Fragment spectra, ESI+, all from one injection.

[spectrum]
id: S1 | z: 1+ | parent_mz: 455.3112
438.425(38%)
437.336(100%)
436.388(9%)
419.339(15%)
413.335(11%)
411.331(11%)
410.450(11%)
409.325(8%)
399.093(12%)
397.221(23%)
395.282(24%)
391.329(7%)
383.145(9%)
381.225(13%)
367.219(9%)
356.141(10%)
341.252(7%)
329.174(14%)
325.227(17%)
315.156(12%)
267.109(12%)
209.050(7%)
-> Tentative composition C27H44NaO4+. This scan alone may not settle the call. Some main peaks are unassigned, so the spectrum may be mixed. Retention time: 4715 s.

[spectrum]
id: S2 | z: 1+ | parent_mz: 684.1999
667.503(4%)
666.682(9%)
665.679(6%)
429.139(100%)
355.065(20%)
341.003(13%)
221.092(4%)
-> Likely siloxane background ion. This scan alone may not settle the call. Estimated probability 0.93. Retention time: 4717 s.

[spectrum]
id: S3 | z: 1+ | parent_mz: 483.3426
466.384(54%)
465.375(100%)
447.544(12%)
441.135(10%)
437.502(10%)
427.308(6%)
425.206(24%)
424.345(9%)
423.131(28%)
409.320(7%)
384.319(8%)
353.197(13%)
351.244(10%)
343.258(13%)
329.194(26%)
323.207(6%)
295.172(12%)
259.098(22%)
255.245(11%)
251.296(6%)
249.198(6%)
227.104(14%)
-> Tentative composition C29H48NaO4+. This ion alone may not settle the call. Retention time: 4722 s.

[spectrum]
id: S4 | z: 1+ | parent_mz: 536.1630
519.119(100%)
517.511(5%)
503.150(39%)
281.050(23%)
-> Likely siloxane background ion. This scan alone may not settle the call. Estimated probability 0.93. Retention time: 4723 s.

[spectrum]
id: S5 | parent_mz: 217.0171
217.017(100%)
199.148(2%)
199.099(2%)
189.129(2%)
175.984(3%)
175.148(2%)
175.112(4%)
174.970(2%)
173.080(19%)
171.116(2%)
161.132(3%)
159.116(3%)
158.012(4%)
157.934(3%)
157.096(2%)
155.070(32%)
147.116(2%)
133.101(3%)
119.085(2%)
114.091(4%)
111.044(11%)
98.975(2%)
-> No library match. No formula scored well. Retention time: 4726 s.

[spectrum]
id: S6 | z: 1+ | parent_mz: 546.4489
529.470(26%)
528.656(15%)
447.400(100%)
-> Tentative composition C34H60NO4+. This scan alone may not settle the call. Retention time: 4728 s.

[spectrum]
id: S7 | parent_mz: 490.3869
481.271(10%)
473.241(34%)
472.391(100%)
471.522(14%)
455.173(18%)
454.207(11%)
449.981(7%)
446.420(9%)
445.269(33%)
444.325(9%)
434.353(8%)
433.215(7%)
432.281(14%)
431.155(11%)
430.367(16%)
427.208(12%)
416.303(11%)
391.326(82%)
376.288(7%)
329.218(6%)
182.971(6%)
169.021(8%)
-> Tentative composition C30H52NO4+. Some main peaks are unassigned, so the spectrum may be mixed. Retention time: 4732 s.

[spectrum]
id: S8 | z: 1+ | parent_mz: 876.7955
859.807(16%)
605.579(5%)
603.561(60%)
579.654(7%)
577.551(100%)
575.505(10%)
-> Tentative composition C55H106NO6+. Retention time: 4735 s.
Assigned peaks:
- 577.551 C38H73O3+

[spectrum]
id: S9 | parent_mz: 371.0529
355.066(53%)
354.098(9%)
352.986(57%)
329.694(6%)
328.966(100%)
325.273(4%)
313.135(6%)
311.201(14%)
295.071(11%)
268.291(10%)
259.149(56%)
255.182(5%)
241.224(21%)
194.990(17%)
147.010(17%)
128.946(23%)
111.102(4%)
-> Likely metal adduct ion. This scan alone may not settle the call. Estimated probability 0.76. Retention time: 4738 s.

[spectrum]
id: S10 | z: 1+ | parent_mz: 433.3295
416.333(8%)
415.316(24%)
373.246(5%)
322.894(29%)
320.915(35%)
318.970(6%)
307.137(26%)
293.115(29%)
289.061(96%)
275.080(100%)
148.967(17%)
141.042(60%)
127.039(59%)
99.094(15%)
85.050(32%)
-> Tentative composition C27H45O4+. The call may need more than this one scan. Some main peaks are unassigned, so the spectrum may be mixed. Retention time: 4745 s.

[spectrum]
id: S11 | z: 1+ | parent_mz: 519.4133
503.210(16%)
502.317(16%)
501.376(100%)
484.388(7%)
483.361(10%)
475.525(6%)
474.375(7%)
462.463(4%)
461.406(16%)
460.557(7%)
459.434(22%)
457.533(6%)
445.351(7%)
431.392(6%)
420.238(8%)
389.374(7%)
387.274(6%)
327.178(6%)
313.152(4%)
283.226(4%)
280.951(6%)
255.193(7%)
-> Tentative composition C31H55N2O4+. This scan alone may not settle the call. Retention time: 4748 s.

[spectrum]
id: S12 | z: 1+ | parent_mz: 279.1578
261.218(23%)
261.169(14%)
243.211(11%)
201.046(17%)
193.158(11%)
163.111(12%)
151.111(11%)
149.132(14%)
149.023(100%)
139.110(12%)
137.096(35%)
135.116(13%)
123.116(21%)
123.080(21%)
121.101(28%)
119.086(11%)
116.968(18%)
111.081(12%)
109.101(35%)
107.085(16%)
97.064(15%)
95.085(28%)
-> C16H23O4+; most likely C16H22O4 as [M+H]+. No structure assigned. Estimated probability 0.99. Retention time: 4751 s.
Ranked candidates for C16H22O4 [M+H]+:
- Dibutyl phthalate, CCCCOC(=O)c1ccccc1C(=O)OCCCC, p=20%
- CC=CC=CC(=O)OCC=CCOC(=O)C=CCCC, p=3%
- Diisobutyl phthalate, CC(C)COC(=O)c1ccccc1C(=O)OCC(C)C, p=3%
- none of these, p=74%
Assigned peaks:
- 95.085 C7H11+ loss of C9H12O4
- 97.064 C6H9O+ loss of C10H14O3
- 107.085 C8H11+ loss of C8H12O4
- 109.101 C8H13+ loss of C8H10O4
- 111.081 C7H11O+ loss of C9H12O3
- 119.086 C9H11+ loss of C7H12O4
- 121.101 C9H13+ loss of C7H10O4
- 123.080 C8H11O+ loss of C8H12O3
- 123.116 C9H15+ loss of C7H8O4
- 135.116 C10H15+ loss of C6H8O4
- 137.096 C9H13O+ loss of C7H10O3
- 139.110 C9H15O+ loss of C7H8O3
- 149.023 C8H5O3+ loss of C8H18O
- 149.132 C11H17+ loss of C5H6O4
- 151.111 C10H15O+ loss of C6H8O3
- 163.111 C11H15O+ loss of C5H8O3
- 193.158 C13H21O+ loss of C3H2O3

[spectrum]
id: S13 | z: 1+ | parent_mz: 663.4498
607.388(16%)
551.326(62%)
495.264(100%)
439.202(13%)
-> [M+H]+ of C42H63O4P, probably Tris(2,4-di-tert-butylphenyl)phosphate, CC(C)(C)c1ccc(OP(=O)(Oc2ccc(C(C)(C)C)cc2C(C)(C)C)Oc2ccc(C(C)(C)C)cc2C(C)(C)C)c(C(C)(C)C)c1. Likely class: Organic phosphoric acids and derivatives. Estimated probability 0.80. Retention time: 4757 s.
Ranked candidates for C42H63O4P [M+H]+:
- Tris(2,4-di-tert-butylphenyl)phosphate, CC(C)(C)c1ccc(OP(=O)(Oc2ccc(C(C)(C)C)cc2C(C)(C)C)Oc2ccc(C(C)(C)C)cc2C(C)(C)C)c(C(C)(C)C)c1, p=80%
- tris(3,5-ditert-butylphenyl) phosphate, CC(C)(C)c1cc(OP(=O)(Oc2cc(C(C)(C)C)cc(C(C)(C)C)c2)Oc2cc(C(C)(C)C)cc(C(C)(C)C)c2)cc(C(C)(C)C)c1, p=4%
- none of these, p=16%
Assigned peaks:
- 439.202 C26H32O4P+
- 495.264 C30H40O4P+ loss of C12H24
- 551.326 C34H48O4P+ loss of C8H16
- 607.388 C38H56O4P+ loss of C4H8

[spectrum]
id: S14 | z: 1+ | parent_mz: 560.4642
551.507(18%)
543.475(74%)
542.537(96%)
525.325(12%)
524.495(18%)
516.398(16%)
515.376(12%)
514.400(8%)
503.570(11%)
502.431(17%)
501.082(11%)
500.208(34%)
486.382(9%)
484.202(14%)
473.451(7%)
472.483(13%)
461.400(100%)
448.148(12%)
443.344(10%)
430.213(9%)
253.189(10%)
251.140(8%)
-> Tentative composition C35H62NO4+. This scan alone may not settle the call. Some main peaks are unassigned, so the spectrum may be mixed. Retention time: 4760 s.

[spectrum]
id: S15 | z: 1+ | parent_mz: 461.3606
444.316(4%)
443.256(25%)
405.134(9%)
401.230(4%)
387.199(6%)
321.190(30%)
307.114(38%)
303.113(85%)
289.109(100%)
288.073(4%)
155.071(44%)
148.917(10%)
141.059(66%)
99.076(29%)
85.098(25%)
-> Composition C29H49O4+; not identified further. This scan alone may not settle the call. Some main peaks are unassigned, so the spectrum may be mixed. Retention time: 4768 s.

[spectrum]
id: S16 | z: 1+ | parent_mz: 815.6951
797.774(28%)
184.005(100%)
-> Tentative composition C47H96N2O6P+. This scan alone may not settle the call. Some main peaks are unassigned, so the spectrum may be mixed. Retention time: 4770 s.

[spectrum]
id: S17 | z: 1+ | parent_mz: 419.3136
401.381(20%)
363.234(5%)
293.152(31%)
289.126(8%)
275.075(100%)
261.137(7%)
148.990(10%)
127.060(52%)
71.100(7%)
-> Tentative composition C26H43O4+. This scan alone may not settle the call. Some main peaks are unassigned, so the spectrum may be mixed. Retention time: 4772 s.

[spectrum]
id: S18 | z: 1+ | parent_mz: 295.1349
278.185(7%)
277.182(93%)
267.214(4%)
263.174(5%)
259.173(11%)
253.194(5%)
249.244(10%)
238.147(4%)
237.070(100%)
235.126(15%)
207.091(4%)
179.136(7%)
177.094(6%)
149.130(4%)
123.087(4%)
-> Likely siloxane background ion. This scan alone may not settle the call. Estimated probability 0.91. Retention time: 4774 s.

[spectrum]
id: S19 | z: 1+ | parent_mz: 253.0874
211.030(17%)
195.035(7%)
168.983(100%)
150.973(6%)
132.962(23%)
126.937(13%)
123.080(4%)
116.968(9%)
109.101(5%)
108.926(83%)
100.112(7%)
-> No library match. No formula scored well. Fragments with one fitting formula: 109.101 C8H13+. Retention time: 4775 s.

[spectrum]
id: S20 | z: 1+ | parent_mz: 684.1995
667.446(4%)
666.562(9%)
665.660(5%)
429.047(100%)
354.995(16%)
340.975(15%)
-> Likely siloxane background ion. This scan alone may not settle the call. Estimated probability 0.93. Retention time: 4780 s.

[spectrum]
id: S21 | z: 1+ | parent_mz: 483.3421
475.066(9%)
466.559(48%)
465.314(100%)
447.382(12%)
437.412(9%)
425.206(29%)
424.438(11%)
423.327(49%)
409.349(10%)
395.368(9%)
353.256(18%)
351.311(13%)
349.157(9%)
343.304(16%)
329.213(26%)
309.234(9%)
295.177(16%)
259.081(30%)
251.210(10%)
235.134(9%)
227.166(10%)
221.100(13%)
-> Tentative composition C29H48NaO4+. This ion alone may not settle the call. Retention time: 4783 s.

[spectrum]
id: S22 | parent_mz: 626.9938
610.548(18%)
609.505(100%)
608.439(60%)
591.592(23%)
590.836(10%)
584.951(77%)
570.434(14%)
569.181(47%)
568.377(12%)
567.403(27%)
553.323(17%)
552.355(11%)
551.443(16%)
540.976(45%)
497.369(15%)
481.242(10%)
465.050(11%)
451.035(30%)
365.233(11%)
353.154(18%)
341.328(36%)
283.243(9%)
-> Likely inorganic or metal-containing ion. This scan alone may not settle the call. Estimated probability 0.78. Retention time: 4786 s.

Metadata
Organism or sample type: Mus musculus
Mass spectrometer: LTQ Orbitrap Velos Pro
Time: 2 days
Method: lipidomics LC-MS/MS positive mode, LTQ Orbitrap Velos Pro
Material: lung
Dataset: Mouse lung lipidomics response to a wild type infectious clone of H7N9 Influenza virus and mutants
